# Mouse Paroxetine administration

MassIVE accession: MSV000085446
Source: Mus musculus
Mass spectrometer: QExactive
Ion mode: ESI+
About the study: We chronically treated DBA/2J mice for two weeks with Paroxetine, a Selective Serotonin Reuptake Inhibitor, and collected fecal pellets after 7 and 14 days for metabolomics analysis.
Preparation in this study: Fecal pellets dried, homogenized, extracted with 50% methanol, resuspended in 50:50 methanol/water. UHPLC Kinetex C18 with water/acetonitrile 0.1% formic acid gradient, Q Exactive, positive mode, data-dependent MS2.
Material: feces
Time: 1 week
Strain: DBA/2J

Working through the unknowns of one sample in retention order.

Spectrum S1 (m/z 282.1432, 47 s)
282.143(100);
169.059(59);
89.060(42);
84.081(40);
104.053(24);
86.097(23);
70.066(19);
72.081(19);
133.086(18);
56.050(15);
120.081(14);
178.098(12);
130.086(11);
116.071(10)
Fragments: 169.059 C5H10N2NaO3+, 89.060 C4H9O2+, 86.097 C5H12N+, 84.081 C5H10N+. Likely formula C11H21N3O4 ([M+Na]+, ion C11H21N3NaO4+).

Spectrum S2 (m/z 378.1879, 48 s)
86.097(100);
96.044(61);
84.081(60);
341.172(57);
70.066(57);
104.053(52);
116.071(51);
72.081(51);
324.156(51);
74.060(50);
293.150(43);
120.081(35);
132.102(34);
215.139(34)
Precursor loses 3 H2O to 324.156. Small ions: 86.097 C5H12N+, 84.081 C5H10N+, 70.066 C4H8N+. Commonly read as 86.097 (leucine or isoleucine immonium), 84.081 (lysine or pipecolate immonium), 70.066 (proline immonium), though other structures fit.

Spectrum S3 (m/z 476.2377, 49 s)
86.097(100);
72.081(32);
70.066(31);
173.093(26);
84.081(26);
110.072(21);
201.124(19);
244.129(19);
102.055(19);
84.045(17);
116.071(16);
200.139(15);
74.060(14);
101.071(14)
Small ions: 86.097 C5H12N+, 72.081 C4H10N+, 70.066 C4H8N+. Commonly read as 86.097 (leucine or isoleucine immonium), 70.066 (proline immonium), though other structures fit.

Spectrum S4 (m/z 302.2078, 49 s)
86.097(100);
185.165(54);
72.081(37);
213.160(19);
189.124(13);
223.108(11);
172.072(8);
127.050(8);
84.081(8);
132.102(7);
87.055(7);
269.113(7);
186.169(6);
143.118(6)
Assigned ions: 213.160 C11H21N2O2+, 185.165 C10H21N2O+, 86.097 C5H12N+, 72.081 C4H10N+. Best ion formula, uncertain: C14H28N3O4+.
Ranked candidates for C14H27N3O4 [M+H]+: Leu-Val-Ala, CC(C)CC(N)C(=O)NC(C(=O)NC(C)C(=O)O)C(C)C 9%; Leu-Ala-Val, CC(C)CC(N)C(=O)NC(C)C(=O)NC(C(=O)O)C(C)C 8%; Ile-Val-Ala, CCC(C)C(N)C(=O)NC(C(=O)NC(C)C(=O)O)C(C)C 6%; Val-Leu-Ala, CC(C)CC(NC(=O)C(N)C(C)C)C(=O)NC(C)C(=O)O 6%; Val-Ile-Ala, CCC(C)C(NC(=O)C(N)C(C)C)C(=O)NC(C)C(=O)O 6%; none of these 65%

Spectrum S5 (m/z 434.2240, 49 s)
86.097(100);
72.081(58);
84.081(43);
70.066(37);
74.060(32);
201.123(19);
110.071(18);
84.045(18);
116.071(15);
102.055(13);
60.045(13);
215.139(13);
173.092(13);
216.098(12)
Small ions: 86.097 C5H12N+, 84.081 C5H10N+, 72.081 C4H10N+. Commonly read as 86.097 (leucine or isoleucine immonium), 84.081 (lysine or pipecolate immonium), though other structures fit.

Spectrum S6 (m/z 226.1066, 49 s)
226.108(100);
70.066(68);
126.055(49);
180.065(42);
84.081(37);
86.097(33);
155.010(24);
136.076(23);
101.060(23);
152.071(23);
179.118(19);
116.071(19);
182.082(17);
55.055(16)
Likely formula C11H15NO4 ([M+H]+, ion C11H16NO4+). This scan alone may not settle the call.

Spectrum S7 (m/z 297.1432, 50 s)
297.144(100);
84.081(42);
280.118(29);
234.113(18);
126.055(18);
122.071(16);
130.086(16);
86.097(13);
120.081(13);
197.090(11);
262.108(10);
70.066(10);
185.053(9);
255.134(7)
Peaks explained: 280.118 C14H18NO5+, 234.113 C13H16NO3+, 126.055 C6H8NO2+, 84.081 C5H10N+. Best ion formula, uncertain: C14H21N2O5+.

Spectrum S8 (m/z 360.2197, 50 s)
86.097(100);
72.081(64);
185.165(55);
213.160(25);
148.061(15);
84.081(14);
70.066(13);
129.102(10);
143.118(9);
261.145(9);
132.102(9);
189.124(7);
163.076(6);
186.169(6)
Small ions: 86.097 C5H12N+, 84.081 C5H10N+, 72.081 C4H10N+. Commonly read as 86.097 (leucine or isoleucine immonium), though other structures fit.
